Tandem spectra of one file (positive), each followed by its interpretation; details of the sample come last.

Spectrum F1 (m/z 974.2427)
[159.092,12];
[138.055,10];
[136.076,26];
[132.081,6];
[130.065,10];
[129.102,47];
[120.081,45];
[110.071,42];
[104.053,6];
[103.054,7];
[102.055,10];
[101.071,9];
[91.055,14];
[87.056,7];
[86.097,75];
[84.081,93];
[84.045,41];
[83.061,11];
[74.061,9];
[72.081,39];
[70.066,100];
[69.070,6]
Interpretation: Small ions: 159.092 C10H11N2+, 138.055 C7H8NO2+, 136.076 C8H10NO+, 132.081 C9H10N+, 130.065 C9H8N+, 129.102 C6H13N2O+, 120.081 C8H10N+, 110.071 C5H8N3+, 103.054 C8H7+, 102.055 C4H8NO2+, 101.071 C4H9N2O+, 91.055 C7H7+, 87.056 C3H7N2O+, 86.097 C5H12N+, 84.081 C5H10N+, 84.045 C4H6NO+, 83.061 C4H7N2+, 74.061 C3H8NO+, 72.081 C4H10N+, 70.066 C4H8N+, 69.070 C5H9+. Commonly read as 136.076 (tyrosine immonium), 120.081 (phenylalanine immonium), 110.071 (histidine immonium), though other structures fit. It comes off at 157 s.

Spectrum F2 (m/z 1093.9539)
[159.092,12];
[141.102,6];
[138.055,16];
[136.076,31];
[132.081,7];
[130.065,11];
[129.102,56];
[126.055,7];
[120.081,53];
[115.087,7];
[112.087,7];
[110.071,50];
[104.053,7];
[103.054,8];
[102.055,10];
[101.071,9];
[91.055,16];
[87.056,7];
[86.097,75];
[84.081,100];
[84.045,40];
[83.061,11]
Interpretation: Small ions: 159.092 C10H11N2+, 141.102 C7H13N2O+, 138.055 C7H8NO2+, 136.076 C8H10NO+, 132.081 C9H10N+, 130.065 C9H8N+, 129.102 C6H13N2O+, 126.055 C6H8NO2+, 120.081 C8H10N+, 115.087 C5H11N2O+, 112.087 C5H10N3+, 110.071 C5H8N3+, 103.054 C8H7+, 102.055 C4H8NO2+, 101.071 C4H9N2O+, 91.055 C7H7+, 87.056 C3H7N2O+, 86.097 C5H12N+, 84.081 C5H10N+, 84.045 C4H6NO+, 83.061 C4H7N2+. Commonly read as 136.076 (tyrosine immonium), 120.081 (phenylalanine immonium), 110.071 (histidine immonium), though other structures fit. It comes off at 160 s.

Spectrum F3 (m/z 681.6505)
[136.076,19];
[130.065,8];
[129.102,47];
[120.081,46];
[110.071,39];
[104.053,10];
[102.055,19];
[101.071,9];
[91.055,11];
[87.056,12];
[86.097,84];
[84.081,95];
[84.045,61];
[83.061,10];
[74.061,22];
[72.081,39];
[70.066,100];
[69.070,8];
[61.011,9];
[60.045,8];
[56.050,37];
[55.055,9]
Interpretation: Tentative formulas, best first: C42H85N2O4+ 0.70. If C42H85N2O4+: fragments: 136.076 C8H10NO+, 130.065 C9H8N+, 129.102 C6H13N2O+, 120.081 C8H10N+, 102.055 C4H8NO2+, 101.071 C4H9N2O+, 91.055 C7H7+, 87.056 C3H7N2O+, 86.097 C5H12N+, 84.081 C5H10N+, 84.045 C4H6NO+, 83.061 C4H7N2+, 74.061 C3H8NO+, 72.081 C4H10N+, 70.066 C4H8N+, 69.070 C5H9+, 60.045 C2H6NO+, 56.050 C3H6N+, 55.055 C4H7+. It comes off at 149 s.

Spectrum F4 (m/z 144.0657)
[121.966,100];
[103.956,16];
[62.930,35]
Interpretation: Tentative composition C6H10NO3+. A better scan would help confirm this. Some main peaks are unassigned, so the spectrum may be mixed. It comes off at 156 s.

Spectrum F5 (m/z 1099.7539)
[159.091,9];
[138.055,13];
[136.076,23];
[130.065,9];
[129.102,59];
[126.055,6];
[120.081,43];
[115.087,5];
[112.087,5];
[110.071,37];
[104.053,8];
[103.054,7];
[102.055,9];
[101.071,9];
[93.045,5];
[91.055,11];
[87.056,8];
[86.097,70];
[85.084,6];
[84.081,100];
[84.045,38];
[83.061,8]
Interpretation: Small ions: 138.055 C7H8NO2+, 136.076 C8H10NO+, 130.065 C9H8N+, 129.102 C6H13N2O+, 126.055 C6H8NO2+, 120.081 C8H10N+, 112.087 C5H10N3+, 110.071 C5H8N3+, 103.054 C8H7+, 102.055 C4H8NO2+, 101.071 C4H9N2O+, 93.045 C5H5N2+, 91.055 C7H7+, 87.056 C3H7N2O+, 86.097 C5H12N+, 84.081 C5H10N+, 84.045 C4H6NO+, 83.061 C4H7N2+. Commonly read as 136.076 (tyrosine immonium), 120.081 (phenylalanine immonium), 110.071 (histidine immonium), though other structures fit. It comes off at 158 s.

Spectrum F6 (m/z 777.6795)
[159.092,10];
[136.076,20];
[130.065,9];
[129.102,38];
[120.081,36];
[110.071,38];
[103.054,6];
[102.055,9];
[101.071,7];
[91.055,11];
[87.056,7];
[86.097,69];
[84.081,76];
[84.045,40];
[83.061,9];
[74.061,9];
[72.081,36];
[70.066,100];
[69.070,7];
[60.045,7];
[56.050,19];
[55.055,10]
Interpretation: Small ions: 159.092 C10H11N2+, 136.076 C8H10NO+, 129.102 C6H13N2O+, 120.081 C8H10N+, 110.071 C5H8N3+, 103.054 C8H7+, 102.055 C4H8NO2+, 101.071 C4H9N2O+, 91.055 C7H7+, 87.056 C3H7N2O+, 86.097 C5H12N+, 84.081 C5H10N+, 84.045 C4H6NO+, 83.061 C4H7N2+, 74.061 C3H8NO+, 72.081 C4H10N+, 70.066 C4H8N+, 69.070 C5H9+. Commonly read as 136.076 (tyrosine immonium), 120.081 (phenylalanine immonium), 110.071 (histidine immonium), though other structures fit. It comes off at 162 s.

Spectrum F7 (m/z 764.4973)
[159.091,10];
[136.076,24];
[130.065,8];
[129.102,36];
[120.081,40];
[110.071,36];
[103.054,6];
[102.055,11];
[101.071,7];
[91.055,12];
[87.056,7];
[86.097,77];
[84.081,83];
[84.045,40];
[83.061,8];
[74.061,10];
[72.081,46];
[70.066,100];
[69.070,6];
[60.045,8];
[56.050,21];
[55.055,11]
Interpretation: Small ions: 136.076 C8H10NO+, 130.065 C9H8N+, 129.102 C6H13N2O+, 120.081 C8H10N+, 110.071 C5H8N3+, 103.054 C8H7+, 102.055 C4H8NO2+, 101.071 C4H9N2O+, 91.055 C7H7+, 87.056 C3H7N2O+, 86.097 C5H12N+, 84.081 C5H10N+, 84.045 C4H6NO+, 83.061 C4H7N2+, 74.061 C3H8NO+, 72.081 C4H10N+, 70.066 C4H8N+, 69.070 C5H9+. Commonly read as 136.076 (tyrosine immonium), 120.081 (phenylalanine immonium), 110.071 (histidine immonium), though other structures fit. It comes off at 151 s.

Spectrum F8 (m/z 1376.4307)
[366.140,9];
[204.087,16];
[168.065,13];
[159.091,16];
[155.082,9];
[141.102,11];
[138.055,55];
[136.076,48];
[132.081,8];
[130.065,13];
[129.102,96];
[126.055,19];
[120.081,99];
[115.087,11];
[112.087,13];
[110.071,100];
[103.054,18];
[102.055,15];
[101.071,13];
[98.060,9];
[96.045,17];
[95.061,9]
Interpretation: Small ions: 168.065 C8H10NO3+, 155.082 C7H11N2O2+, 141.102 C7H13N2O+, 138.055 C7H8NO2+, 136.076 C8H10NO+, 132.081 C9H10N+, 130.065 C9H8N+, 129.102 C6H13N2O+, 126.055 C6H8NO2+, 120.081 C8H10N+, 115.087 C5H11N2O+, 112.087 C5H10N3+, 110.071 C5H8N3+, 103.054 C8H7+, 102.055 C4H8NO2+, 101.071 C4H9N2O+, 98.060 C5H8NO+, 96.045 C5H6NO+, 95.061 C5H7N2+. Commonly read as 136.076 (tyrosine immonium), 120.081 (phenylalanine immonium), 110.071 (histidine immonium), though other structures fit. It comes off at 155 s.

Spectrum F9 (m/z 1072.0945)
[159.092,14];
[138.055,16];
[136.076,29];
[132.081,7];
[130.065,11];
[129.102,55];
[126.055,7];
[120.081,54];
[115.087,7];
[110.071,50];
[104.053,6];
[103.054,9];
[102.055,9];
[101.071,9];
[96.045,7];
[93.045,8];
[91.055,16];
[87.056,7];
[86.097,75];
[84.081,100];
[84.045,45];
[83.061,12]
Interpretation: Small ions: 159.092 C10H11N2+, 138.055 C7H8NO2+, 136.076 C8H10NO+, 132.081 C9H10N+, 130.065 C9H8N+, 129.102 C6H13N2O+, 126.055 C6H8NO2+, 120.081 C8H10N+, 115.087 C5H11N2O+, 110.071 C5H8N3+, 103.054 C8H7+, 102.055 C4H8NO2+, 101.071 C4H9N2O+, 96.045 C5H6NO+, 93.045 C5H5N2+, 91.055 C7H7+, 87.056 C3H7N2O+, 86.097 C5H12N+, 84.081 C5H10N+, 84.045 C4H6NO+, 83.061 C4H7N2+. Commonly read as 136.076 (tyrosine immonium), 120.081 (phenylalanine immonium), 110.071 (histidine immonium), though other structures fit. It comes off at 159 s.

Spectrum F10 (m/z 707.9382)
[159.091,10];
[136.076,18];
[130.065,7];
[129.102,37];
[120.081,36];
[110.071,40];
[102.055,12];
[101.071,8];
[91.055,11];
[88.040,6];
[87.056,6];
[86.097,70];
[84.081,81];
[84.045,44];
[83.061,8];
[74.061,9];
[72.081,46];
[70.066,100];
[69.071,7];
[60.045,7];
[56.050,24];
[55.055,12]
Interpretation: Small ions: 136.076 C8H10NO+, 129.102 C6H13N2O+, 120.081 C8H10N+, 110.071 C5H8N3+, 102.055 C4H8NO2+, 101.071 C4H9N2O+, 91.055 C7H7+, 88.040 C3H6NO2+, 87.056 C3H7N2O+, 86.097 C5H12N+, 84.081 C5H10N+, 84.045 C4H6NO+, 83.061 C4H7N2+, 74.061 C3H8NO+, 72.081 C4H10N+, 70.066 C4H8N+, 69.071 C5H9+, 60.045 C2H6NO+. Commonly read as 136.076 (tyrosine immonium), 120.081 (phenylalanine immonium), 110.071 (histidine immonium), though other structures fit. It comes off at 156 s.

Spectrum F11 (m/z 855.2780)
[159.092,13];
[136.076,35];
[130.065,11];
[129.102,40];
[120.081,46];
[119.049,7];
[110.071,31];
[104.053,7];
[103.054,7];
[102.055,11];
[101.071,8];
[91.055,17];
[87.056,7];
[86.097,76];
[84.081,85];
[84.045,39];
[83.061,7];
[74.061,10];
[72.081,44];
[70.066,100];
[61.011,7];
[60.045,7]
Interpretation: Small ions: 159.092 C10H11N2+, 136.076 C8H10NO+, 130.065 C9H8N+, 129.102 C6H13N2O+, 120.081 C8H10N+, 110.071 C5H8N3+, 103.054 C8H7+, 102.055 C4H8NO2+, 101.071 C4H9N2O+, 91.055 C7H7+, 87.056 C3H7N2O+, 86.097 C5H12N+, 84.081 C5H10N+, 84.045 C4H6NO+, 83.061 C4H7N2+, 74.061 C3H8NO+, 72.081 C4H10N+, 70.066 C4H8N+. Commonly read as 136.076 (tyrosine immonium), 120.081 (phenylalanine immonium), 110.071 (histidine immonium), though other structures fit. It comes off at 153 s.

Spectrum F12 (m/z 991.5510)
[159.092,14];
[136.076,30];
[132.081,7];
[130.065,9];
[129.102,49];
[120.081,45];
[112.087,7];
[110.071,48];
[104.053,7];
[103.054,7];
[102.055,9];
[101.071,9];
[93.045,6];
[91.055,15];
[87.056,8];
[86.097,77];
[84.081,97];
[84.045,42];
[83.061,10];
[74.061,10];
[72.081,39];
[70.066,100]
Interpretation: Small ions: 159.092 C10H11N2+, 136.076 C8H10NO+, 132.081 C9H10N+, 130.065 C9H8N+, 129.102 C6H13N2O+, 120.081 C8H10N+, 112.087 C5H10N3+, 110.071 C5H8N3+, 103.054 C8H7+, 102.055 C4H8NO2+, 101.071 C4H9N2O+, 93.045 C5H5N2+, 91.055 C7H7+, 87.056 C3H7N2O+, 86.097 C5H12N+, 84.081 C5H10N+, 84.045 C4H6NO+, 83.061 C4H7N2+, 74.061 C3H8NO+, 72.081 C4H10N+, 70.066 C4H8N+. Commonly read as 136.076 (tyrosine immonium), 120.081 (phenylalanine immonium), 110.071 (histidine immonium), though other structures fit. It comes off at 153 s.

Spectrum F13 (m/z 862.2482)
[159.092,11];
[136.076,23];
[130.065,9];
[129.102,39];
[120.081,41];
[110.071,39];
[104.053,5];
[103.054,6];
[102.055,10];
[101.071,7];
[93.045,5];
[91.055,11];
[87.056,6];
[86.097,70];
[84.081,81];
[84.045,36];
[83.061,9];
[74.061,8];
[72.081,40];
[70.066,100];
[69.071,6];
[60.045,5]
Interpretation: Small ions: 159.092 C10H11N2+, 136.076 C8H10NO+, 130.065 C9H8N+, 129.102 C6H13N2O+, 120.081 C8H10N+, 110.071 C5H8N3+, 103.054 C8H7+, 102.055 C4H8NO2+, 101.071 C4H9N2O+, 93.045 C5H5N2+, 91.055 C7H7+, 87.056 C3H7N2O+, 86.097 C5H12N+, 84.081 C5H10N+, 84.045 C4H6NO+, 83.061 C4H7N2+, 74.061 C3H8NO+, 72.081 C4H10N+, 70.066 C4H8N+, 69.071 C5H9+. Commonly read as 136.076 (tyrosine immonium), 120.081 (phenylalanine immonium), 110.071 (histidine immonium), though other structures fit. It comes off at 159 s.

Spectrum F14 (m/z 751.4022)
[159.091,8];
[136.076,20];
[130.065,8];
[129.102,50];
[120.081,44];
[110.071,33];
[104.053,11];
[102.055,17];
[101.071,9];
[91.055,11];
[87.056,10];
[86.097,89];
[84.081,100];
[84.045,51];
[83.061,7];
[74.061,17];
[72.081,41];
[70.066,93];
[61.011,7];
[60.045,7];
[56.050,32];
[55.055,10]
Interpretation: Small ions: 136.076 C8H10NO+, 129.102 C6H13N2O+, 120.081 C8H10N+, 110.071 C5H8N3+, 102.055 C4H8NO2+, 101.071 C4H9N2O+, 91.055 C7H7+, 87.056 C3H7N2O+, 86.097 C5H12N+, 84.081 C5H10N+, 84.045 C4H6NO+, 83.061 C4H7N2+, 74.061 C3H8NO+, 72.081 C4H10N+, 70.066 C4H8N+. Commonly read as 136.076 (tyrosine immonium), 120.081 (phenylalanine immonium), 110.071 (histidine immonium), though other structures fit. It comes off at 155 s.

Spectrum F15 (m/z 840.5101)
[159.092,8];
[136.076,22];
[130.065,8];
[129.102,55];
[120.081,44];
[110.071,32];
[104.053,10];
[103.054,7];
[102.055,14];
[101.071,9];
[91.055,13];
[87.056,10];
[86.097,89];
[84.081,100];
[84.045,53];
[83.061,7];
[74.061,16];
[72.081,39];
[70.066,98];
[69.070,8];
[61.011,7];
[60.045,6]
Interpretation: Small ions: 159.092 C10H11N2+, 136.076 C8H10NO+, 130.065 C9H8N+, 129.102 C6H13N2O+, 120.081 C8H10N+, 110.071 C5H8N3+, 103.054 C8H7+, 102.055 C4H8NO2+, 101.071 C4H9N2O+, 91.055 C7H7+, 87.056 C3H7N2O+, 86.097 C5H12N+, 84.081 C5H10N+, 84.045 C4H6NO+, 83.061 C4H7N2+, 74.061 C3H8NO+, 72.081 C4H10N+, 70.066 C4H8N+, 69.070 C5H9+. Commonly read as 136.076 (tyrosine immonium), 120.081 (phenylalanine immonium), 110.071 (histidine immonium), though other structures fit. It comes off at 158 s.

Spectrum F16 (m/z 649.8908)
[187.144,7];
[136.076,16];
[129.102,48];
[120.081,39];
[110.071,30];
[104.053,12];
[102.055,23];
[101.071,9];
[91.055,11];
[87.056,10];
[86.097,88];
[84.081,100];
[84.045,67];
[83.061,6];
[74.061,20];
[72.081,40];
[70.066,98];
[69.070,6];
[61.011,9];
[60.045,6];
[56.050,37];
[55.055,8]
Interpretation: Small ions: 136.076 C8H10NO+, 129.102 C6H13N2O+, 120.081 C8H10N+, 110.071 C5H8N3+, 102.055 C4H8NO2+, 101.071 C4H9N2O+, 91.055 C7H7+, 87.056 C3H7N2O+, 86.097 C5H12N+, 84.081 C5H10N+, 84.045 C4H6NO+, 83.061 C4H7N2+, 74.061 C3H8NO+, 72.081 C4H10N+, 70.066 C4H8N+, 69.070 C5H9+. Commonly read as 136.076 (tyrosine immonium), 120.081 (phenylalanine immonium), 110.071 (histidine immonium), though other structures fit. It comes off at 150 s.

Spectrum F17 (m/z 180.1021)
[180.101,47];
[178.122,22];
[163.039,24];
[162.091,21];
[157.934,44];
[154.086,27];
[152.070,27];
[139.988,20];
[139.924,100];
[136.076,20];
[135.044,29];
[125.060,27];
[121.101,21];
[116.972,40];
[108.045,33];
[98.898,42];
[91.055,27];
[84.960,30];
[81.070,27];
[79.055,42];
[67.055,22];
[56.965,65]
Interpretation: Tentative composition C10H14NO2+. Confidence 0.57. It comes off at 157 s.
Fragment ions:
  67.055 = C5H7+
  79.055 = C6H7+
  81.070 = C6H9+
  91.055 = C7H7+
  108.045 = C6H6NO+
  121.101 = C9H13+
  125.060 = C7H9O2+
  135.044 = C8H7O2+
  136.076 = C8H10NO+
  152.070 = C8H10NO2+
  154.086 = C8H12NO2+
  162.091 = C10H12NO+
  180.101 = precursor

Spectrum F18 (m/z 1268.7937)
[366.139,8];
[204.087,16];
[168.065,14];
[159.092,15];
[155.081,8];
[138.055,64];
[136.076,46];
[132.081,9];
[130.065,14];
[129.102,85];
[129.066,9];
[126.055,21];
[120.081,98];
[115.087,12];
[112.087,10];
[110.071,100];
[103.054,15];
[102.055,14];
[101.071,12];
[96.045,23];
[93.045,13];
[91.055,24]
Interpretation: Small ions: 159.092 C10H11N2+, 138.055 C7H8NO2+, 136.076 C8H10NO+, 132.081 C9H10N+, 130.065 C9H8N+, 129.102 C6H13N2O+, 129.066 C5H9N2O2+, 126.055 C6H8NO2+, 120.081 C8H10N+, 115.087 C5H11N2O+, 112.087 C5H10N3+, 110.071 C5H8N3+, 103.054 C8H7+, 102.055 C4H8NO2+, 101.071 C4H9N2O+, 96.045 C5H6NO+, 93.045 C5H5N2+, 91.055 C7H7+. Commonly read as 159.092 (tryptophan immonium), 136.076 (tyrosine immonium), 120.081 (phenylalanine immonium), though other structures fit. It comes off at 155 s.

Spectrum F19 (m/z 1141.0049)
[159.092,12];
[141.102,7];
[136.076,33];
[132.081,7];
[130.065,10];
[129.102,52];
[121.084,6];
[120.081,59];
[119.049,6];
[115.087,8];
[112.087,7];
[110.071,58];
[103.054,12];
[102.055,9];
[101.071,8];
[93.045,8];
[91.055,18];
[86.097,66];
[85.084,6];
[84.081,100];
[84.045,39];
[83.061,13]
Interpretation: Small ions: 159.092 C10H11N2+, 141.102 C7H13N2O+, 136.076 C8H10NO+, 132.081 C9H10N+, 130.065 C9H8N+, 129.102 C6H13N2O+, 120.081 C8H10N+, 115.087 C5H11N2O+, 112.087 C5H10N3+, 110.071 C5H8N3+, 103.054 C8H7+, 102.055 C4H8NO2+, 101.071 C4H9N2O+, 93.045 C5H5N2+, 91.055 C7H7+, 86.097 C5H12N+, 84.081 C5H10N+, 84.045 C4H6NO+, 83.061 C4H7N2+. Commonly read as 136.076 (tyrosine immonium), 120.081 (phenylalanine immonium), 110.071 (histidine immonium), though other structures fit. It comes off at 151 s.

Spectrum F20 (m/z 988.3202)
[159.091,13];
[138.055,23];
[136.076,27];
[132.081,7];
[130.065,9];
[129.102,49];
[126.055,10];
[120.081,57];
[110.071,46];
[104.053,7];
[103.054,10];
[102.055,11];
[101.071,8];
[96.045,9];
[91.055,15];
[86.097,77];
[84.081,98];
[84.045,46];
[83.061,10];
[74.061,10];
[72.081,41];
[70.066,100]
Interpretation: Small ions: 138.055 C7H8NO2+, 136.076 C8H10NO+, 132.081 C9H10N+, 130.065 C9H8N+, 129.102 C6H13N2O+, 126.055 C6H8NO2+, 120.081 C8H10N+, 110.071 C5H8N3+, 103.054 C8H7+, 102.055 C4H8NO2+, 101.071 C4H9N2O+, 96.045 C5H6NO+, 91.055 C7H7+, 86.097 C5H12N+, 84.081 C5H10N+, 84.045 C4H6NO+, 83.061 C4H7N2+, 74.061 C3H8NO+, 72.081 C4H10N+, 70.066 C4H8N+. Commonly read as 136.076 (tyrosine immonium), 120.081 (phenylalanine immonium), 110.071 (histidine immonium), though other structures fit. It comes off at 155 s.

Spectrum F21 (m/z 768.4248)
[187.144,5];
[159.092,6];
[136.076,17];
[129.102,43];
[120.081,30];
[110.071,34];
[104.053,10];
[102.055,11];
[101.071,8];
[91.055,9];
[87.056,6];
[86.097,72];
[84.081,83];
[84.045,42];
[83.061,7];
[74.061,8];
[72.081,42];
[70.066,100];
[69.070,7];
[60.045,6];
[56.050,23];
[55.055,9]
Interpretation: Small ions: 159.092 C10H11N2+, 136.076 C8H10NO+, 129.102 C6H13N2O+, 120.081 C8H10N+, 110.071 C5H8N3+, 102.055 C4H8NO2+, 101.071 C4H9N2O+, 91.055 C7H7+, 87.056 C3H7N2O+, 86.097 C5H12N+, 84.081 C5H10N+, 84.045 C4H6NO+, 83.061 C4H7N2+, 74.061 C3H8NO+, 72.081 C4H10N+, 70.066 C4H8N+, 69.070 C5H9+. Commonly read as 136.076 (tyrosine immonium), 120.081 (phenylalanine immonium), 110.071 (histidine immonium), though other structures fit. It comes off at 161 s.

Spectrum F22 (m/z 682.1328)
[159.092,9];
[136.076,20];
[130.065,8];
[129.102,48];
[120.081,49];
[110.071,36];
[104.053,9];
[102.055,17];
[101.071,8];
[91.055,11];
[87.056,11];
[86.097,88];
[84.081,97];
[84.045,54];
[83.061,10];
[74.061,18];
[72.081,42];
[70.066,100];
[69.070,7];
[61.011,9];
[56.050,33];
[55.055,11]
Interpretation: Small ions: 159.092 C10H11N2+, 136.076 C8H10NO+, 130.065 C9H8N+, 129.102 C6H13N2O+, 120.081 C8H10N+, 110.071 C5H8N3+, 102.055 C4H8NO2+, 101.071 C4H9N2O+, 91.055 C7H7+, 87.056 C3H7N2O+, 86.097 C5H12N+, 84.081 C5H10N+, 84.045 C4H6NO+, 83.061 C4H7N2+, 74.061 C3H8NO+, 72.081 C4H10N+, 70.066 C4H8N+, 69.070 C5H9+. Commonly read as 136.076 (tyrosine immonium), 120.081 (phenylalanine immonium), 110.071 (histidine immonium), though other structures fit. It comes off at 153 s.

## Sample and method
MS platform: Q Exactive Plus
Sample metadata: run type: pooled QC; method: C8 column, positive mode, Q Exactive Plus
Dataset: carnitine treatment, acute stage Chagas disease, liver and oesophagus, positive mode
